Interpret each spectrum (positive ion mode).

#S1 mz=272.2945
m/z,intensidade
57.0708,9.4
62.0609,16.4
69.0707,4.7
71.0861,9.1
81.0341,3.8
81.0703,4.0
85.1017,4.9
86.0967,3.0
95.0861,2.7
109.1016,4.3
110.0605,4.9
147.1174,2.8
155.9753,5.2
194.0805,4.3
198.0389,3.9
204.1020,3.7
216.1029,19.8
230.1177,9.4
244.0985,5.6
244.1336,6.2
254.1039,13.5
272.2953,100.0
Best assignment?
Main product ions: 109.1016 C8H13+, 85.1017 C6H13+, 71.0861 C5H11+, 69.0707 C5H9+, 62.0609 C2H8NO+, 57.0708 C4H9+. Ion C17H38NO+, likely [M+H]+ of C17H37NO; structure open. tR 761 s.

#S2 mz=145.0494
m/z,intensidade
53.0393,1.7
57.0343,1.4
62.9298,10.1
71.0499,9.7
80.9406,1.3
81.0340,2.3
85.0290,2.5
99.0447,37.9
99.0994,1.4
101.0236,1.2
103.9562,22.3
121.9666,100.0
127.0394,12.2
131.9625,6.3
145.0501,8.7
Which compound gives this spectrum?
Losses from the precursor: H2O to 127.0394, CH2O2 to 99.0447. Peaks explained: 127.0394 C6H7O3+, 99.0447 C5H7O2+. The ion is C6H9O4+. Much of the strong signal is not assigned to this ion. tR 761 s.

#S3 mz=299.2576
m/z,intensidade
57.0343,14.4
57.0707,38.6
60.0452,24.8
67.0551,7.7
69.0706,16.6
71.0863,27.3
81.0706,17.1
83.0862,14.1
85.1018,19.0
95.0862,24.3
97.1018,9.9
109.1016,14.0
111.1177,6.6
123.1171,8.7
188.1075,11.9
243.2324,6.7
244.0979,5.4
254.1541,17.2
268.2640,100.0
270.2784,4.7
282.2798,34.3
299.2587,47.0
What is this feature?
Fragment formulas: 71.0863 C5H11+, 57.0707 C4H9+. The ion is C18H35O3+. tR 762 s.

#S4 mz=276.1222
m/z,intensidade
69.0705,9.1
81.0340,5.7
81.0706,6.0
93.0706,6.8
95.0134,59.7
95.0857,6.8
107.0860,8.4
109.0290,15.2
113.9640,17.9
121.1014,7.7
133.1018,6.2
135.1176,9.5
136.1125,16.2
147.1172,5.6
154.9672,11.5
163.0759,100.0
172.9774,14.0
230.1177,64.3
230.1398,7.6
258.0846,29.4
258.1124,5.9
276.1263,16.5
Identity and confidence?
Losses from the precursor: CH2O2 to 230.1177. Main product ions: 230.1177 C14H16NO2+, 163.0759 C10H11O2+, 95.0134 C5H3O2+. Ion C15H18NO4+, likely [M+H]+ of C15H17NO4; structure open. tR 762 s.

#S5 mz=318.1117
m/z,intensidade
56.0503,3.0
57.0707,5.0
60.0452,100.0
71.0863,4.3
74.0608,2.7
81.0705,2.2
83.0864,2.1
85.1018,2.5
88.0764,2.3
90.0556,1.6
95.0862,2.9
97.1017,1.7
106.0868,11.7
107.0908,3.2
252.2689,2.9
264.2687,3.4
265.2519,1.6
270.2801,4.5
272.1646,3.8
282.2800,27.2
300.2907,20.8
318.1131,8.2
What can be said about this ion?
Small ions: 106.0868 C4H12NO2+, 60.0452 C2H6NO+, 57.0707 C4H9+. Formula candidates: C20H16NO3+, score 0.32. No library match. tR 762 s.

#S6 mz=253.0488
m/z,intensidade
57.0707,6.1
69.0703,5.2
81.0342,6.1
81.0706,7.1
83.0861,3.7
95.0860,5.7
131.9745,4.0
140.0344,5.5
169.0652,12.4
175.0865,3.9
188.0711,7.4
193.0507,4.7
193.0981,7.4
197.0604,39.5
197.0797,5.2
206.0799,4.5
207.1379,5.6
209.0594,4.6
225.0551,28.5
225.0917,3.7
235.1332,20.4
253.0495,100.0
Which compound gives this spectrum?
Losses from the precursor: CO to 225.0551, CO2 to 209.0594. Peaks explained: 225.0551 C14H9O3+, 197.0604 C13H9O2+, 169.0652 C12H9O+. Ion C15H9O4+, likely [M+H]+ of C15H8O4; structure open. tR 762 s.

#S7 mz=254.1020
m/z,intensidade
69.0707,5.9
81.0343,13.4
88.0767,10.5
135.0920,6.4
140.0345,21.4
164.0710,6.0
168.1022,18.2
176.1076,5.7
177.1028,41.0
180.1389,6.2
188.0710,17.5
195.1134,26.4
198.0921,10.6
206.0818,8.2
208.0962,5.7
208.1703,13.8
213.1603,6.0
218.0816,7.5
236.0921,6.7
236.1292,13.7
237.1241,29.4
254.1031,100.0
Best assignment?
Losses from the precursor: H2O to 236.0921, 2 H2O to 218.0816, C3H2O3 to 168.1022. Ion formula probably C12H16NO5+. Another ion of the same compound would help confirm this. tR 762 s.

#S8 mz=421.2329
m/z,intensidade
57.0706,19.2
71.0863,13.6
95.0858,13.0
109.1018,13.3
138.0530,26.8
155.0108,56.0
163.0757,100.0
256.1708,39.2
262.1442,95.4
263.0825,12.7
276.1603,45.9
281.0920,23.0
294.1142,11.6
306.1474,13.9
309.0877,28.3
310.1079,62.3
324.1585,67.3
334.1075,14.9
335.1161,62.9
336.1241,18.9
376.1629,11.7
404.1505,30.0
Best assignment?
Small ions: 109.1018 C8H13+, 95.0858 C7H11+, 71.0863 C5H11+, 57.0706 C4H9+. Formula candidates: C22H33N2O6+, score 0.11. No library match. tR 762 s.

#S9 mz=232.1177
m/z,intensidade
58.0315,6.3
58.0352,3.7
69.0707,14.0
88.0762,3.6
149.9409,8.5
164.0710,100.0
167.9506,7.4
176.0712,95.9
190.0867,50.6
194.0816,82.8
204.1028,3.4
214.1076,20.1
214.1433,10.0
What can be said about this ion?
Losses from the precursor: H2O to 214.1076. Main product ions: 214.1076 C10H16NO4+, 164.0710 C9H10NO2+, 69.0707 C5H9+. Ion formula probably C10H18NO5+. tR 763 s.

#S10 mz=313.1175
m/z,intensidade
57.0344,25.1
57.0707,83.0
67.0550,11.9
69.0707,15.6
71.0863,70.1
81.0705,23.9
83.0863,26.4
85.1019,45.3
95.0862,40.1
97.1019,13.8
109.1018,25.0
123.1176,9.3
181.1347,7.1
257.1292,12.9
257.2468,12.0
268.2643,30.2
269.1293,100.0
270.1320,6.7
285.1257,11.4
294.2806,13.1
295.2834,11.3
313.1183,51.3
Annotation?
Losses from the precursor: CO2 to 269.1293. Small ions: 95.0862 C7H11+, 85.1019 C6H13+, 83.0863 C6H11+, 71.0863 C5H11+, 57.0707 C4H9+. Formula candidates: C17H17N2O4+, score 0.24. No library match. tR 763 s.

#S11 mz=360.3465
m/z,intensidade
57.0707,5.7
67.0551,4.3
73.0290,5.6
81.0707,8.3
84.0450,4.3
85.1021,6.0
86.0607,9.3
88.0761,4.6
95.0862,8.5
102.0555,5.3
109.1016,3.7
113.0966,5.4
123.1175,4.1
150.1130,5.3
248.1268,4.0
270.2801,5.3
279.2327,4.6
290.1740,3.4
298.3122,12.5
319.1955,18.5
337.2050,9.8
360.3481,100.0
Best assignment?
Small ions: 95.0862 C7H11+, 86.0607 C4H8NO+, 85.1021 C6H13+, 81.0707 C6H9+, 57.0707 C4H9+. No confident formula. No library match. tR 763 s.

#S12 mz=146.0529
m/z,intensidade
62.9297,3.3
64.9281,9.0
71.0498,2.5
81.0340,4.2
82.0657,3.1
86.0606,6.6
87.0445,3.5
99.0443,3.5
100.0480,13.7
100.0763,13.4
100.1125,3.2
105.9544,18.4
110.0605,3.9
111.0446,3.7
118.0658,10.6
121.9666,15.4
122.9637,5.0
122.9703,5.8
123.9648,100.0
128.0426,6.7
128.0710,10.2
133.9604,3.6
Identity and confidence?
Losses from the precursor: CH2O2 to 100.0480. The ion is C6H9O4+. The selected precursor is its M+1 isotope peak. tR 764 s.

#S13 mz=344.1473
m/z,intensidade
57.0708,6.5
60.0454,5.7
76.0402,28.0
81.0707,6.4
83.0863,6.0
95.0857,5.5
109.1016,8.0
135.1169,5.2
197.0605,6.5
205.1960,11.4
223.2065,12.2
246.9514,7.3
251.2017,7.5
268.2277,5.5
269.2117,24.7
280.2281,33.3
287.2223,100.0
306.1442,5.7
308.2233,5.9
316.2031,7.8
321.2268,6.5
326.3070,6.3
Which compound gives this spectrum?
Small ions: 109.1016 C8H13+, 83.0863 C6H11+, 81.0707 C6H9+, 76.0402 C2H6NO2+, 57.0708 C4H9+. No confident formula. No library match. tR 764 s.

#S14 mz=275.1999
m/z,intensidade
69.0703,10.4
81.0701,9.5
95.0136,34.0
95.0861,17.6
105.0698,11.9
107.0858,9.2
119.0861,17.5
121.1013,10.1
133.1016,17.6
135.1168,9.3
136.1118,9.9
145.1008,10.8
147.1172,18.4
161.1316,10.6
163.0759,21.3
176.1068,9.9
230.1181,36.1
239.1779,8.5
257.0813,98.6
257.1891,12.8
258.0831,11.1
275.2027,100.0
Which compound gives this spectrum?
Peaks explained: 163.0759 C10H11O2+, 95.0136 C5H3O2+. The ion is C18H27O2+. tR 764 s.

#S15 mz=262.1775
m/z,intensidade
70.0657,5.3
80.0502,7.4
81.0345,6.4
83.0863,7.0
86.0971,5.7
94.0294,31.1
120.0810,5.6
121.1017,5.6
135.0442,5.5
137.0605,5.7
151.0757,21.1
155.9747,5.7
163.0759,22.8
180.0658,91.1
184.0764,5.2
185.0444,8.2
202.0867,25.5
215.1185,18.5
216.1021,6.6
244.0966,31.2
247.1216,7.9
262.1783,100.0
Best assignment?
The ion is C14H25NNaO2+. Another ion of the same compound would help confirm this. tR 764 s.

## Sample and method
Source given for the study: cereal vinegar sediment (food)
Acquired on: Q Exactive HF-X
Preparation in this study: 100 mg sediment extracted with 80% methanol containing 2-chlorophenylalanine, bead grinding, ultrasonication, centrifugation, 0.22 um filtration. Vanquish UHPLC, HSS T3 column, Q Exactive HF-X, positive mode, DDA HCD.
Sample: material: cereal vinegar sediment; extract: 80% methanol; method: positive mode, HSS T3, Q Exactive HF-X
Data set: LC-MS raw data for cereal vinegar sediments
